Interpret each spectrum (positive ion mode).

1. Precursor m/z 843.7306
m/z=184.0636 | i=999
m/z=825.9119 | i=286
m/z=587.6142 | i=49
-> Tentative composition C49H100N2O6P+. A better scan would help confirm this. Eluted at 1514 s.

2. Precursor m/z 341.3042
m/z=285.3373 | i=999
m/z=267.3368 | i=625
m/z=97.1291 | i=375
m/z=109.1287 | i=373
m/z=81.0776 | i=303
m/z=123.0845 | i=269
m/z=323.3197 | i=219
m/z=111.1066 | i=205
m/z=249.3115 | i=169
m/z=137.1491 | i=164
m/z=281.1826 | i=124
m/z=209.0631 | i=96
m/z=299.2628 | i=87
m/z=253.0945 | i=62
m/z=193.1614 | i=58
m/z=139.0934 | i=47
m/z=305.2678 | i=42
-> Tentative composition C21H41O3+. A better scan would help confirm this. Much of the strong signal is not assigned to this ion. Eluted at 1515 s.

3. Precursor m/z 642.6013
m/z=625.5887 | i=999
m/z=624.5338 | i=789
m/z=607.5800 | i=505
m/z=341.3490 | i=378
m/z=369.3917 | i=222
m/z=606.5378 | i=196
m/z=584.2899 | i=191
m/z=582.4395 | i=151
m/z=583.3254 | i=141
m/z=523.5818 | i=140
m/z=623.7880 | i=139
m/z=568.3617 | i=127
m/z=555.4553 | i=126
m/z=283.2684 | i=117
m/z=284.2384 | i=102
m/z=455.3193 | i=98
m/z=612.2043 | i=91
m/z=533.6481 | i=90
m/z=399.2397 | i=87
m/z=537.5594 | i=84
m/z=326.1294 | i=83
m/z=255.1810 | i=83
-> Tentative composition C39H80NO5+. Eluted at 1515 s.

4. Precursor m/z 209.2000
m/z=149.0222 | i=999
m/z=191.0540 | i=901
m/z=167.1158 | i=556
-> Tentative composition C13H25N2+. A better scan would help confirm this. Much of the strong signal is not assigned to this ion. Eluted at 1518 s.

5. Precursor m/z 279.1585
m/z=149.0234 | i=999 | ion=C8H5O3+
m/z=279.1565 | i=126 | ion=precursor
-> Likely formula C16H22O4 ([M+H]+, ion C16H23O4+). Likely class: Benzene and substituted derivatives. Eluted at 1526 s.
Ranked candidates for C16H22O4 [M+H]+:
  Dibutyl phthalate, CCCCOC(=O)c1ccccc1C(=O)OCCCC, p=0.29
  Diisobutyl phthalate, CC(C)COC(=O)c1ccccc1C(=O)OCC(C)C, p=0.08
  Octyl hydrogen phthalate, CCCCCCCCOC(=O)c1ccccc1C(=O)O, p=0.07
  none of these, p=0.56

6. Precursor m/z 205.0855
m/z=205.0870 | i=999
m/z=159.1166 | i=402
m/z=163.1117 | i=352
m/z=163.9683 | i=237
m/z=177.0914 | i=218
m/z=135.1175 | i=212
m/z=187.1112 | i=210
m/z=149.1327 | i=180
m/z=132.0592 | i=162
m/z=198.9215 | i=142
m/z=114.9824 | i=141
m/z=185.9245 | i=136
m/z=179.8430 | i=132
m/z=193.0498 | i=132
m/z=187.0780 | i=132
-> Tentative composition C12H13O3+. A better scan would help confirm this. Eluted at 1532 s.

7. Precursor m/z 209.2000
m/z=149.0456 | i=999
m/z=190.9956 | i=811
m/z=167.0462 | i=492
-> Tentative composition C13H25N2+. A better scan would help confirm this. Much of the strong signal is not assigned to this ion. Eluted at 1540 s.

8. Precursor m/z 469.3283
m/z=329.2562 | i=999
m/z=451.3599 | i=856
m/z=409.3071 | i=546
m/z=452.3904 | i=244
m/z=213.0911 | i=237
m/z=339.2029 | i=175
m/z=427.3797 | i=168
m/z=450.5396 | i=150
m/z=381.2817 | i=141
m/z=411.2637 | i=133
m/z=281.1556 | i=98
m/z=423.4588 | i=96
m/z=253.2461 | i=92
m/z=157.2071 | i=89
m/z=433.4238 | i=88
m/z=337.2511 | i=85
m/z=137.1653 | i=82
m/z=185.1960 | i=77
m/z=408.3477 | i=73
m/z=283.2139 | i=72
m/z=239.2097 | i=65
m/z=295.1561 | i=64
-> Tentative composition C28H46NaO4+. This ion alone may not settle the call. Eluted at 1542 s.

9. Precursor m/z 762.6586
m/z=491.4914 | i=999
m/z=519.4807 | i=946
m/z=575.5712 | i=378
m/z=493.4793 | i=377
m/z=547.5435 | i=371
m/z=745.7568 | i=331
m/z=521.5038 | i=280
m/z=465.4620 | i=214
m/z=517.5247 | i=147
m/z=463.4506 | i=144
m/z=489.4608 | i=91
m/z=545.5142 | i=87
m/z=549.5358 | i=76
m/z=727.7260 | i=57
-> The ion is C47H88NO6+. A better scan would help confirm this. Eluted at 1544 s.

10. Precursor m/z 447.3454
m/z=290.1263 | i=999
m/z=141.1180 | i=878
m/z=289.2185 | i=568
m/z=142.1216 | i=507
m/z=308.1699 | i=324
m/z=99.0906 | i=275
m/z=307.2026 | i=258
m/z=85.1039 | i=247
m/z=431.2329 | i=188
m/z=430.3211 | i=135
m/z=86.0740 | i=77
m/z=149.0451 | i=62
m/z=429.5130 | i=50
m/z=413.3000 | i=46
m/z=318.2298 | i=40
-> Tentative composition C28H47O4+. A better scan would help confirm this. Much of the strong signal is not assigned to this ion. Eluted at 1544 s.

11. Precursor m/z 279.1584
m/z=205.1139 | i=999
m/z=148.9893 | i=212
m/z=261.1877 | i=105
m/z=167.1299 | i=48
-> The ion is C16H23O4+. A better scan would help confirm this. Much of the strong signal is not assigned to this ion. Eluted at 1547 s.

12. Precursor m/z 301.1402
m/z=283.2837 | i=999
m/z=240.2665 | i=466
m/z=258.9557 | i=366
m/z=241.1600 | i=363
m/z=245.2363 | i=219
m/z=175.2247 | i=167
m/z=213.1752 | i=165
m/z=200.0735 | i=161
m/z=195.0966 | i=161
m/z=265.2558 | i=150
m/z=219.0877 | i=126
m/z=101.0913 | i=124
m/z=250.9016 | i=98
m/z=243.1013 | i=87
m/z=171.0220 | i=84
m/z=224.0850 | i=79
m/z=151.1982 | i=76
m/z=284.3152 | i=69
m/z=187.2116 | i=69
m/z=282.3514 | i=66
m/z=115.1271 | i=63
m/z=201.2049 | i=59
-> Tentative composition C16H22NaO4+. A better scan would help confirm this. Much of the strong signal is not assigned to this ion. Eluted at 1547 s.

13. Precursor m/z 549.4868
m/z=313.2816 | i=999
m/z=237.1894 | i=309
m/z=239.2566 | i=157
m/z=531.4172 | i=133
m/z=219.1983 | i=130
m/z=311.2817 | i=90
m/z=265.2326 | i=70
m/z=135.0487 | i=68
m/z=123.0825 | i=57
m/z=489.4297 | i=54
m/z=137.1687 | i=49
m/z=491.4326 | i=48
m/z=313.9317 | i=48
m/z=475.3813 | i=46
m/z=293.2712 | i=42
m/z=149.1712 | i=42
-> The ion is C35H65O4+. A better scan would help confirm this. Much of the strong signal is not assigned to this ion. Eluted at 1549 s.

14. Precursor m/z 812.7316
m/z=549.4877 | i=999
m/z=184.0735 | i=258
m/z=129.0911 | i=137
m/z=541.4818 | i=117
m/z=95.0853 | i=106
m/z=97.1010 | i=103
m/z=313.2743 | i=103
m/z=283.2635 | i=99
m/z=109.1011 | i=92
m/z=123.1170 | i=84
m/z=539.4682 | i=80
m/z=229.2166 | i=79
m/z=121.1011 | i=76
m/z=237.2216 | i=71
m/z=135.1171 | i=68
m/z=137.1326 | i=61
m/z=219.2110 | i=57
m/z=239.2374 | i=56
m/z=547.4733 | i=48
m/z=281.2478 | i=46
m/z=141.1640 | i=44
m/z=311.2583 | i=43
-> Tentative composition C49H98NO7+. Much of the strong signal is not assigned to this ion. Eluted at 1552 s.

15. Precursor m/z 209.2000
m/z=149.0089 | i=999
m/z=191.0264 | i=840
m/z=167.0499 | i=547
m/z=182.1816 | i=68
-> Reads as siloxane background ion. A better scan would help confirm this. Eluted at 1561 s.

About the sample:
Organism or sample type: Homo sapiens
MS platform: LTQ Orbitrap Velos
Sample metadata: treatment: mock infection (no virus); time: 72 h; method: lipidomics LC-MS/MS positive mode, LTQ Orbitrap Velos; extract: chloroform/methanol lipid phase (MPLEx); material: hepatocarcinoma cell line cells
Data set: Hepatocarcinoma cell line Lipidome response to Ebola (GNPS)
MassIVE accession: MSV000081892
